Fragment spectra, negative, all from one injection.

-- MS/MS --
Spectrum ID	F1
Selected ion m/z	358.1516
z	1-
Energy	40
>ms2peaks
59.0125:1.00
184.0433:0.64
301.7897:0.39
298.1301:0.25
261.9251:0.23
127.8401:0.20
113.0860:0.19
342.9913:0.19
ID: Ion formula probably C16H24NO8-. Some main peaks are unassigned, so the spectrum may be mixed. Observed at 11.6 min.

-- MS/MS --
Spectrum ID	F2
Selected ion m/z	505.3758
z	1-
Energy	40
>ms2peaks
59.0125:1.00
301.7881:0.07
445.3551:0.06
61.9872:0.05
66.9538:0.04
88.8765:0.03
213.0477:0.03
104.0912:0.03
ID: Formula candidates: C28H49N4O4- (score 0.12, explains 51%). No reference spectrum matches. Observed at 11.6 min.

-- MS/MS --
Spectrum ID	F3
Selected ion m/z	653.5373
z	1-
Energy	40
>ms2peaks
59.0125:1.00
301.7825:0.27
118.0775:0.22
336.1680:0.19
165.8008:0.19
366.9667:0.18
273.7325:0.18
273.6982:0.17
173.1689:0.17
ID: Ion formula probably C39H73O7-. This scan alone may not settle the call. Some main peaks are unassigned, so the spectrum may be mixed. Observed at 11.6 min.

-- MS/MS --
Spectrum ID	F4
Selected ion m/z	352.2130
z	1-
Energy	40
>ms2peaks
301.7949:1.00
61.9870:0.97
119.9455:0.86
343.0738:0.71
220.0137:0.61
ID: Ion formula probably C19H30NO5-. This scan alone may not settle the call. Some main peaks are unassigned, so the spectrum may be mixed. Observed at 11.6 min.

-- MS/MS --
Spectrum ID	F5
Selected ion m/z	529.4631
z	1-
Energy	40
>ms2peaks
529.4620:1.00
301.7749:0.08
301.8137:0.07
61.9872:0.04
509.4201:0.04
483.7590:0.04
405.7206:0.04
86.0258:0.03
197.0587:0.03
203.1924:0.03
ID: Ion formula probably C35H61O3-. This scan alone may not settle the call. Observed at 11.6 min.

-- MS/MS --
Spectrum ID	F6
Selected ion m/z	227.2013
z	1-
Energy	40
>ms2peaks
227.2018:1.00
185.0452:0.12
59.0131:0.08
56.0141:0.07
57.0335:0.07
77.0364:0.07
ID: Ion formula probably C14H27O2-. Observed at 11.6 min.

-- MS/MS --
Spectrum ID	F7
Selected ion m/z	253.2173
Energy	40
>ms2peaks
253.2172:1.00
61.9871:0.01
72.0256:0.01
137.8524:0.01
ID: Ion formula probably C16H29O2-. Observed at 11.6 min.

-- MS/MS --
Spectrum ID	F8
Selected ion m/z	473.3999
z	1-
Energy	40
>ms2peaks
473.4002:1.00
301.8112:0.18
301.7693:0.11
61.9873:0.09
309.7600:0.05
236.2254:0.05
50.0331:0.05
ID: Ion formula probably C31H53O3-. This scan alone may not settle the call. Observed at 11.6 min.

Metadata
Acquired on: Thermo Q Exactive HF hybrid Orbitrap
Run type: blank
Study: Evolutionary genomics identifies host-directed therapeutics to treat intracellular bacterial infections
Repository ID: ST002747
